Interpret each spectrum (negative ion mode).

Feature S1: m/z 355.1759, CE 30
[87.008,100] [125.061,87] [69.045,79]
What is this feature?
Tentative composition C18H27O7-. This scan alone may not settle the call. (p = 0.76) The spectrum may be mixed. RT = 577 s.
Fragment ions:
  m/z 87.008 C3H3O3-
  m/z 125.061 C7H9O2-

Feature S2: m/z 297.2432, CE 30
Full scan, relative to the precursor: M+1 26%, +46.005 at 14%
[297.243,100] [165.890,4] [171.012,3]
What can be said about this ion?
Tentative composition C18H33O3-. This scan alone may not settle the call. RT = 578 s

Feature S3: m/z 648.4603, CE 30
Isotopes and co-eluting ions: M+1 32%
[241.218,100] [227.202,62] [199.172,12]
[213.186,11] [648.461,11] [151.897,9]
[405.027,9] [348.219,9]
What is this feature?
A weak lead: PE 29:0, C34H68NO8P, [M-H]-. (p = 0.64). RT = 578 s.
Fragment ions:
  m/z 213.186 C13H25O2-
  m/z 227.202 C14H27O2-
  m/z 241.218 C15H29O2-
  m/z 648.461 C34H67NO8P- precursor

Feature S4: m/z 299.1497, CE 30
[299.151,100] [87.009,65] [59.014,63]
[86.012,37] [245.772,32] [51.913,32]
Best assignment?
Composition C15H23O6-; not identified further. This scan alone may not settle the call. (p = 0.96) The spectrum may be mixed. RT = 578 s.
Fragment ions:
  m/z 59.014 C2H3O2-
  m/z 87.009 C3H3O3-
  m/z 299.151 C15H23O6- precursor

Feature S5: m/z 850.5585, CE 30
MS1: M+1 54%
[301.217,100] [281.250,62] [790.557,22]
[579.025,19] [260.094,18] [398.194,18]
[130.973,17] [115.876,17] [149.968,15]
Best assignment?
A weak lead: PC 38:6, C46H80NO8P, [M+HCOO]-. RT = 578 s

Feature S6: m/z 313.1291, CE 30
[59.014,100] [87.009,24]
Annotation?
Tentative composition C15H21O7-. (p = 0.56) The spectrum may be mixed. RT = 578 s.
Fragment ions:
  m/z 59.014 C2H3O2-
  m/z 87.009 C3H3O3-

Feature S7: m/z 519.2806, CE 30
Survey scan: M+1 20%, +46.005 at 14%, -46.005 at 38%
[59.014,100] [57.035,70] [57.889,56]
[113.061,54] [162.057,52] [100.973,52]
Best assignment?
Tentative composition C25H43O11-. This scan alone may not settle the call. (p = 0.71). RT = 579 s.
Fragment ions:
  m/z 57.035 C3H5O-
  m/z 59.014 C2H3O2-
  m/z 113.061 C6H9O2-

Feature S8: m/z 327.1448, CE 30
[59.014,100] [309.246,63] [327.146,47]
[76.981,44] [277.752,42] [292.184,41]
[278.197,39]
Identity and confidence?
Tentative composition C16H23O7-. This scan alone may not settle the call. The spectrum may be mixed. RT = 579 s

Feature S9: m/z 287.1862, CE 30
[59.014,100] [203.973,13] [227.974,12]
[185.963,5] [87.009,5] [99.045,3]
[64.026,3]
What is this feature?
Composition C15H27O5-; not identified further. This scan alone may not settle the call. (p = 0.98) The spectrum may be mixed. RT = 579 s.
Fragment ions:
  m/z 59.014 C2H3O2-
  m/z 87.009 C3H3O3-

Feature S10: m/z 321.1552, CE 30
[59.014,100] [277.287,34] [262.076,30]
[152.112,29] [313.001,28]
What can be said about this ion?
Tentative composition C14H25O8-. This scan alone may not settle the call. Much of the strong signal is not assigned to this ion. The spectrum may be mixed. RT = 579 s

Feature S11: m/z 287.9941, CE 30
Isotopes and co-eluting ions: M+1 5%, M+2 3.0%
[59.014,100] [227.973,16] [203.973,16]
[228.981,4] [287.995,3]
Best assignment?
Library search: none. Ranked ion formulas (unconfirmed): C8H8N3O5P2-, score 0.64. The first would be C8H9N3O5P2 as [M-H]-. If C8H8N3O5P2-: assigned ions: 227.973 C6H4N3O3P2-, 203.973 C4H4N3O3P2-, 59.014 C2H3O2-. Precursor loses C2H4O2 to 227.973. RT = 579 s

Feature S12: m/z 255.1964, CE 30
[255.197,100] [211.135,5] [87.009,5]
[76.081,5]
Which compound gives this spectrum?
Tentative composition C15H27O3-. (p = 0.90) The spectrum may be mixed. RT = 579 s.
Fragment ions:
  m/z 87.009 C3H3O3-
  m/z 211.135 C12H19O3- loss of C3H8
  m/z 255.197 C15H27O3- precursor

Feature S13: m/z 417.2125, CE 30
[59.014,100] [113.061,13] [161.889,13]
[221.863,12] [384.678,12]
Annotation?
Tentative composition C20H33O9-. (p = 0.64) The spectrum may be mixed. RT = 580 s.
Fragment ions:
  m/z 59.014 C2H3O2-
  m/z 113.061 C6H9O2-

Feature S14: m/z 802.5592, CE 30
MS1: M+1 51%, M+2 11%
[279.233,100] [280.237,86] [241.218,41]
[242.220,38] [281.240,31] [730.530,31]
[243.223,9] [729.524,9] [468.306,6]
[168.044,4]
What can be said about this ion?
Likely formula C42H80NO8P ([M+HCOO]-, ion C43H81NO10P-). RT = 580 s

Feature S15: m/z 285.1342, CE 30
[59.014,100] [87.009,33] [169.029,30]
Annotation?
Likely formula C14H22O6 ([M-H]-, ion C14H21O6-). (p = 0.74) The spectrum may be mixed. RT = 580 s.
Fragment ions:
  m/z 59.014 C2H3O2-
  m/z 87.009 C3H3O3-

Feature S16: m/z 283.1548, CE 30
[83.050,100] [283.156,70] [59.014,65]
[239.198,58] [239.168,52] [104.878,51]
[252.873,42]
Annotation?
Composition C15H23O5-; not identified further. This scan alone may not settle the call. The spectrum may be mixed. RT = 580 s

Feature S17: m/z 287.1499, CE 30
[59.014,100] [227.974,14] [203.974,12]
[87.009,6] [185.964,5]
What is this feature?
Tentative composition C14H23O6-. (p = 0.57) The spectrum may be mixed. RT = 580 s.
Fragment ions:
  m/z 59.014 C2H3O2-
  m/z 87.009 C3H3O3-

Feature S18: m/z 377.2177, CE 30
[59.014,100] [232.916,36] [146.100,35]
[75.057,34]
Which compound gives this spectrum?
Tentative composition C18H33O8-. This scan alone may not settle the call. Much of the strong signal is not assigned to this ion. The spectrum may be mixed. RT = 580 s

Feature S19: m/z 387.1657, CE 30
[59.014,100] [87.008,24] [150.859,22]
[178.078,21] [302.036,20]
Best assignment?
Tentative composition C18H27O9-. (p = 0.74) The spectrum may be mixed. RT = 580 s.
Fragment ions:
  m/z 59.014 C2H3O2-
  m/z 87.008 C3H3O3-
  m/z 178.078 C14H10-•

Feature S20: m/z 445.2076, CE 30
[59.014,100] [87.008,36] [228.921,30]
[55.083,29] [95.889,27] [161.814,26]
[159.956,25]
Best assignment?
Tentative composition C21H33O10-. This scan alone may not settle the call. Much of the strong signal is not assigned to this ion. The spectrum may be mixed. RT = 580 s

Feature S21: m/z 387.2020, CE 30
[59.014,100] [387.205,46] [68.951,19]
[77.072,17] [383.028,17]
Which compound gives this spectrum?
Tentative composition C19H31O8-. (p = 0.89) The spectrum may be mixed. RT = 581 s.
Fragment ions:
  m/z 59.014 C2H3O2-
  m/z 387.205 C19H31O8- precursor

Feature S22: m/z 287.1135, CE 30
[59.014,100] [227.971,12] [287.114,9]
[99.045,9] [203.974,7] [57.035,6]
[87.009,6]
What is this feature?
Tentative composition C13H19O7-. (p = 0.56) The spectrum may be mixed. RT = 581 s.
Fragment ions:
  m/z 57.035 C3H5O-
  m/z 59.014 C2H3O2-
  m/z 87.009 C3H3O3-
  m/z 99.045 C5H7O2-
  m/z 287.114 C13H19O7- precursor

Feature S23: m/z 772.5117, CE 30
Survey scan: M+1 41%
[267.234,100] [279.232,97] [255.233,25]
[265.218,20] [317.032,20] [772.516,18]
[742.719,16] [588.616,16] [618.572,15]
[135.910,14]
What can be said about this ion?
Tentative composition C41H75NO10P-. RT = 581 s.
Fragment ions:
  m/z 255.233 C16H31O2-
  m/z 265.218 C17H29O2-
  m/z 267.234 C17H31O2-
  m/z 279.232 C18H31O2-
  m/z 772.516 C41H75NO10P- precursor

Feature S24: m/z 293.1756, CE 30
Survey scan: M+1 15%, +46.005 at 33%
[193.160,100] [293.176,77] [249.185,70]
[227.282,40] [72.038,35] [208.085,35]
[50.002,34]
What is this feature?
Tentative composition C17H25O4-. (p = 0.87). RT = 581 s.
Fragment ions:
  m/z 193.160 C13H21O-
  m/z 249.185 C16H25O2- loss of CO2
  m/z 293.176 C17H25O4- precursor

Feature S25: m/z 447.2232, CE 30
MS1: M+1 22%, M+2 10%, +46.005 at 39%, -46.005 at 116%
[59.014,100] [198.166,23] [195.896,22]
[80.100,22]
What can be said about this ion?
Composition C21H35O10-; not identified further. This scan alone may not settle the call. (p = 0.91). RT = 581 s.
Fragment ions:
  m/z 59.014 C2H3O2-

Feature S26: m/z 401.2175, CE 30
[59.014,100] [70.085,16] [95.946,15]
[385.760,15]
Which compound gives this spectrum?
Tentative composition C20H33O8-. (p = 0.89) The spectrum may be mixed. RT = 582 s.
Fragment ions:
  m/z 59.014 C2H3O2-

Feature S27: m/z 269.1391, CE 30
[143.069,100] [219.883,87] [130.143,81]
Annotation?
Tentative composition C14H21O5-. This scan alone may not settle the call. The spectrum may be mixed. RT = 582 s

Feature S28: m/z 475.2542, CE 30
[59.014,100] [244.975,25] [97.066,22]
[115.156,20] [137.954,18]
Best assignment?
Composition C23H39O10-; not identified further. This scan alone may not settle the call. (p = 0.94) The spectrum may be mixed. RT = 582 s.
Fragment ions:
  m/z 59.014 C2H3O2-
  m/z 97.066 C6H9O-

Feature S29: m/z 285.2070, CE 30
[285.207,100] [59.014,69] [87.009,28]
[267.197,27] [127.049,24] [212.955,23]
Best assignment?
Likely formula C16H30O4 ([M-H]-, ion C16H29O4-). (p = 0.72) The spectrum may be mixed. RT = 582 s.
Fragment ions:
  m/z 59.014 C2H3O2-
  m/z 87.009 C3H3O3-
  m/z 267.197 C16H27O3- loss of H2O
  m/z 285.207 C16H29O4- precursor

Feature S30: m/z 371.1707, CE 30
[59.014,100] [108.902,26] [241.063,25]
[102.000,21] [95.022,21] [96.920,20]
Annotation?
Tentative composition C18H27O8-. This scan alone may not settle the call. Much of the strong signal is not assigned to this ion. The spectrum may be mixed. RT = 582 s

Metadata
Mass spectrometer: Thermo Orbitrap ID-X Tribrid
Study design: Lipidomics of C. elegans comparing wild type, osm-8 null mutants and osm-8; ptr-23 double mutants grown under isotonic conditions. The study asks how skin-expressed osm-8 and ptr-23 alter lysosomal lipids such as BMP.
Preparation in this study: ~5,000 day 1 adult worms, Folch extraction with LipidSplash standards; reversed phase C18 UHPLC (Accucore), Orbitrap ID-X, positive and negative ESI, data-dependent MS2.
This injection: run type: pooled QC; method: negative mode lipidomics, C18; material: Worms; chromatography: Reversed phase; Thermo Accucore Vanquish C18+ UHPLC (100 x 2.1mm, 1.5um)
Data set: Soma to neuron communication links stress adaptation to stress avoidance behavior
